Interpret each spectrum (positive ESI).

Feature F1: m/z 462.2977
67.055   24 C5H7+
69.070   10 C5H9+
81.070   31 C6H9+
84.045   7 C4H6NO+
93.070   8 C7H9+
95.085   28 C7H11+
98.984   6 H4O4P+
105.070   6 C8H9+
107.085   17 C8H11+
109.101   24 C8H13+
121.101   19 C9H13+
130.050   57 C5H8NO3+
135.116   8 C10H15+
149.097   28 C10H13O+
151.075   5 C9H11O2+
162.113   6 C7H16NO3+
189.163   7 C14H21+
290.283   69 C20H36N+
308.294   100 C20H38NO+
388.262   9 C20H39NO4P+ loss of C3H6O2
444.285   35
462.300   46 precursor
Assignment: Probably LPE O-18:3, C23H44NO6P, as [M+H]+. A better scan would help confirm this. Confidence 0.79. tR 369 s.

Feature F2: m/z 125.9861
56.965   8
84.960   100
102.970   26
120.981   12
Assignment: Reads as calcium adduct ion (CaC3H4NO2+). Confidence 0.65. tR 370 s.

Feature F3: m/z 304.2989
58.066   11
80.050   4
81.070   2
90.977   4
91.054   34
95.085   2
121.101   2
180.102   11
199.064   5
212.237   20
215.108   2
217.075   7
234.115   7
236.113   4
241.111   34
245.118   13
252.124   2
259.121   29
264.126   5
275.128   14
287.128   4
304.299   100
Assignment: Best ion formula, uncertain: C21H38N+. tR 371 s.

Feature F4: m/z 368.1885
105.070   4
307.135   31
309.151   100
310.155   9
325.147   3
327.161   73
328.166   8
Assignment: Tentative formulas, best first: C19H30NO4S+, score 0.56. Top candidate: [M+H]+ of C19H29NO4S. If C19H30NO4S+: main product ions: 327.161 C17H27O4S+, 309.151 C17H25O3S+, 307.135 C17H23O3S+, 105.070 C8H9+. tR 372 s.

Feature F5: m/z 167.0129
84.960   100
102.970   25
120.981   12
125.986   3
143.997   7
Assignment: Reads as inorganic or metal-containing ion. Confidence 0.80. tR 375 s.

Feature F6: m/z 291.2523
57.070   22 C4H9+
71.086   25 C5H11+
83.086   4
85.101   26 C6H13+
89.060   100
90.063   4
107.071   5 C4H11O3+
109.102   4
133.086   14
148.820   4
151.097   26 C6H15O4+
166.086   6
217.972   4
227.096   18
245.106   6
Assignment: [M+H]+ of C16H34O4; probably 2-[2-(2-decoxyethoxy)ethoxy]ethanol, CCCCCCCCCCOCCOCCOCCO or a near isomer. Likely class: Organooxygen compounds. Confidence 0.71. tR 377 s.
Chance of each structure for C16H34O4 [M+H]+: 2-[2-(2-decoxyethoxy)ethoxy]ethanol, CCCCCCCCCCOCCOCCOCCO, p=71% | something else, p=29%

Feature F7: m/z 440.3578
57.070   16 C4H9+
71.086   20 C5H11+
73.065   5 C4H9O+
85.101   25 C6H13+
89.060   100 C4H9O2+
90.977   5
95.086   6 C7H11+
109.101   5 C8H13+
121.101   5 C9H13+
133.086   41 C6H13O3+
149.096   5 C10H13O+
158.092   5
177.112   14 C8H17O4+
229.216   6 C14H29O2+
283.175   7 C12H27O7+
423.332   14 C22H47O7+ loss of NH3
Assignment: [M+NH4]+ of C22H46O7; a weak lead is CCCCCCCCCCOCCOCCOCCOCCOCCOCCO or something close to it. Confidence 0.62. tR 378 s.
Chance of each structure for C22H46O7 [M+NH4]+: CCCCCCCCCCOCCOCCOCCOCCOCCOCCO, p=62% | CC(C)CCCCCCCOCCOCCOCCOCCOCCOCCO, p=6% | something else, p=32%

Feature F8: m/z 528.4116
57.070   17 C4H9+
71.086   24 C5H11+
73.065   4
85.101   21 C6H13+
87.044   4
89.060   100 C4H9O2+
101.071   4
117.091   4 C6H13O2+
133.086   41 C6H13O3+
177.113   12 C8H17O4+
234.933   3
Assignment: [M+NH4]+ of C26H54O9; probably CCCCCCCCCCOCCOCCOCCOCCOCCOCCOCCOCCO or a near isomer. Confidence 0.70. tR 378 s.
Chance of each structure for C26H54O9 [M+NH4]+: CCCCCCCCCCOCCOCCOCCOCCOCCOCCOCCOCCO, p=70% | something else, p=30%

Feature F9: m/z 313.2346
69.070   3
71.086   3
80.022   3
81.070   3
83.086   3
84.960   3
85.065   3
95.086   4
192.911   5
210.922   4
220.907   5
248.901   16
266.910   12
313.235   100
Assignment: The ion is C16H34NaO4+. Another ion of the same compound would help confirm this. tR 378 s.

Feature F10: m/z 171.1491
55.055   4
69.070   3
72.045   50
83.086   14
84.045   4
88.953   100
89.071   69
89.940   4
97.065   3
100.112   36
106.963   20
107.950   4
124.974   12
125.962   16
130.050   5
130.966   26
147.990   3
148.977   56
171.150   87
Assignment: Likely formula C9H18N2O ([M+H]+, ion C9H19N2O+). tR 379 s.

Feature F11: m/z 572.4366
57.070   6 C4H9+
71.086   24 C5H11+
76.948   5
81.070   7 C6H9+
85.101   10 C6H13+
89.060   100 C4H9O2+
133.086   40 C6H13O3+
147.016   6
177.111   7
473.108   7
Assignment: [M+NH4]+ of C28H58O10; a weak lead is CCCCCCCCCCOCCOCCOCCOCCOCCOCCOCCOCCOCCO or something close to it. Confidence 0.51. tR 379 s.
Chance of each structure for C28H58O10 [M+NH4]+: CCCCCCCCCCOCCOCCOCCOCCOCCOCCOCCOCCOCCO, p=51% | CC(C)CCCCCCCOCCOCCOCCOCCOCCOCCOCCOCCOCCO, p=4% | something else, p=45%

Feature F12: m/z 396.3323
57.070   20 C4H9+
69.070   6 C5H9+
71.086   29 C5H11+
73.065   6 C4H9O+
81.070   9 C6H9+
83.086   7 C6H11+
85.101   28 C6H13+
89.060   100 C4H9O2+
95.086   8 C7H11+
107.086   6 C8H11+
109.101   11 C8H13+
121.101   3
122.027   3
123.117   3
124.023   3
133.086   48 C6H13O3+
177.112   10 C8H17O4+
229.217   8
239.149   14 C10H23O6+
379.307   26 C20H43O6+ loss of NH3
Assignment: [M+NH4]+ of C20H42O6; a weak lead is 2-[2-[2-[2-(2-decoxyethoxy)ethoxy]ethoxy]ethoxy]ethanol, CCCCCCCCCCOCCOCCOCCOCCOCCO or something close to it. Confidence 0.51. tR 379 s.
Chance of each structure for C20H42O6 [M+NH4]+: 2-[2-[2-[2-(2-decoxyethoxy)ethoxy]ethoxy]ethoxy]ethanol, CCCCCCCCCCOCCOCCOCCOCCOCCO, p=51% | CCCCC(C)CCCCOCCOCCOCCOCCOCCO, p=6% | CCCCCCC(C)CCOCCOCCOCCOCCOCCO, p=5% | CC(C)CCCCCCCOCCOCCOCCOCCOCCO, p=4% | CCCCCC(C)CCCOCCOCCOCCOCCOCCO, p=4% | something else, p=30%

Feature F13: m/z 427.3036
81.070   14 C6H9+
95.086   20 C7H11+
97.065   14 C6H9O+
107.086   13 C8H11+
109.101   15 C8H13+
115.037   36 C3H8NaO3+
119.086   14 C9H11+
121.101   14 C9H13+
133.101   14 C10H13+
145.101   11 C11H13+
147.117   12 C11H15+
149.096   13 C10H13O+
149.133   10 C11H17+
159.117   11 C12H15+
161.133   14 C12H17+
163.148   10 C12H19+
175.148   15 C13H19+
177.165   17
189.165   18 C14H21+
201.164   16 C15H21+
205.159   25 C14H21O+
427.303   100 precursor
Assignment: Best ion formula, uncertain: C22H44NaO6+. Confidence 0.59. tR 379 s.

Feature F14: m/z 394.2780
67.055   12 C5H7+
69.070   28 C5H9+
81.070   100 C6H9+
83.086   10 C6H11+
93.070   24 C7H9+
95.086   71 C7H11+
97.101   9 C7H13+
107.086   39 C8H11+
109.101   50 C8H13+
119.086   12 C9H11+
121.101   50 C9H13+
122.027   72 C3H8NO2S+
123.117   30 C9H15+
133.101   11 C10H13+
135.117   30 C10H15+
137.133   11 C10H17+
147.117   9 C11H15+
149.133   40 C11H17+
163.148   16 C12H19+
177.164   9 C13H21+
311.190   8
329.201   11
Assignment: [M+H]+ of C23H39NO2S; best candidate, uncertain: S-geranylgeranyl-cysteine, CC(C)=CCCC(C)=CCCC(C)=CCCC(C)=CCSCC(N)C(=O)O. Confidence 0.59. tR 380 s.
Chance of each structure for C23H39NO2S [M+H]+: S-geranylgeranyl-cysteine, CC(C)=CCCC(C)=CCCC(C)=CCCC(C)=CCSCC(N)C(=O)O, p=59% | CC(C)=CCCC(C)=CCC(C=C(C)CCC=C(C)C)SCC(N)C(=O)O, p=6% | CC(C)=CCCC(C)=CCCC(C)=CCCC(C)=CCNC(CS)C(=O)O, p=5% | CC(C)=CCCC(C)=CCCC(C)=CCCC(C)=CCOC(=O)C(N)CS, p=3% | something else, p=27%

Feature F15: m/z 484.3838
57.070   23 C4H9+
71.086   24 C5H11+
73.065   6 C4H9O+
85.101   32 C6H13+
89.060   100 C4H9O2+
94.083   4
99.117   5 C7H15+
133.086   49 C6H13O3+
177.112   10 C8H17O4+
277.806   4
317.277   5
332.683   6
423.224   5
Assignment: [M+NH4]+ of C24H50O8; a weak lead is CCCCCCCCCCOCCOCCOCCOCCOCCOCCOCCO or something close to it. Confidence 0.65. tR 380 s.
Chance of each structure for C24H50O8 [M+NH4]+: CCCCCCCCCCOCCOCCOCCOCCOCCOCCOCCO, p=65% | something else, p=35%

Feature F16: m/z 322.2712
57.034   2
65.896   3
67.055   6 C5H7+
71.050   3 C4H7O+
71.095   3
81.070   6 C6H9+
85.101   4 C6H13+
95.086   14 C7H11+
107.086   5 C8H11+
131.086   4 C10H11+
148.152   3
151.112   65 C10H15O+
152.116   15
166.173   4
232.152   3
250.158   5
259.163   5
303.233   6
314.687   3
322.273   100 precursor
Assignment: Best ion formula, uncertain: C20H36NO2+. Confidence 0.72. tR 380 s.

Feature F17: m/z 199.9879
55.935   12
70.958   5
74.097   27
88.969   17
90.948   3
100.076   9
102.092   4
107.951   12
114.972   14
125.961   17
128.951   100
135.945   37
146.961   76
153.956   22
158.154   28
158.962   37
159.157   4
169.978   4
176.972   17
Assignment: Reads as inorganic or metal-containing ion. Confidence 0.80. tR 383 s.

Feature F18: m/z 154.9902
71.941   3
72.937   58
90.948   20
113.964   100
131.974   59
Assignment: Reads as inorganic or metal-containing ion. Confidence 0.80. tR 383 s.

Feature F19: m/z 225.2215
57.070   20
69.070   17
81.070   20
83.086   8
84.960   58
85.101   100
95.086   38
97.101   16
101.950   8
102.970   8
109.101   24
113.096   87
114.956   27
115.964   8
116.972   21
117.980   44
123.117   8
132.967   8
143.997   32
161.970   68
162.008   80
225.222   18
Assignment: The ion is C15H29O+. A better scan would help confirm this. tR 384 s.

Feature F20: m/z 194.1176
58.066   16 C3H8N+
107.049   2
135.044   51 C8H7O2+ loss of C3H9N
194.118   100 precursor
Assignment: [M]+ of C11H16NO2; best candidate, uncertain: (4-carboxyphenyl)methyl-trimethylazanium, C[N+](C)(C)Cc1ccc(C(=O)O)cc1. Confidence 0.58. tR 385 s.
Chance of each structure for C11H16NO2 [M]+: (4-carboxyphenyl)methyl-trimethylazanium, C[N+](C)(C)Cc1ccc(C(=O)O)cc1, p=58% | (3-carboxyphenyl)methyl-trimethylazanium, C[N+](C)(C)Cc1cccc(C(=O)O)c1, p=6% | something else, p=36%

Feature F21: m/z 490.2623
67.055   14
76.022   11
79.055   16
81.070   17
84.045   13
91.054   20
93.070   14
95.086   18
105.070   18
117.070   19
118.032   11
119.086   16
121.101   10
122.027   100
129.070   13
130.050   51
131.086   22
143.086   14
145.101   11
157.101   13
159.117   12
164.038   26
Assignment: Tentative formulas, best first: C27H40NO5S+, score 0.82. If C27H40NO5S+: main product ions: 164.038 C5H10NO3S+, 159.117 C12H15+, 157.101 C12H13+, 145.101 C11H13+, 143.086 C11H11+, 131.086 C10H11+, 130.050 C5H8NO3+, 129.070 C10H9+, 122.027 C3H8NO2S+, 121.101 C9H13+, 119.086 C9H11+, 118.032 C4H8NOS+, 117.070 C9H9+, 105.070 C8H9+, 95.086 C7H11+, 93.070 C7H9+, 91.054 C7H7+, 84.045 C4H6NO+, 81.070 C6H9+, 79.055 C6H7+, 76.022 C2H6NS+, 67.055 C5H7+. tR 386 s.

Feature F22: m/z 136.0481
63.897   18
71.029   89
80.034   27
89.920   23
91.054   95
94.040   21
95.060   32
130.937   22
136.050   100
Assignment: Best ion formula, uncertain: C4H7N3NaO+. Another ion of the same compound would help confirm this. tR 387 s.
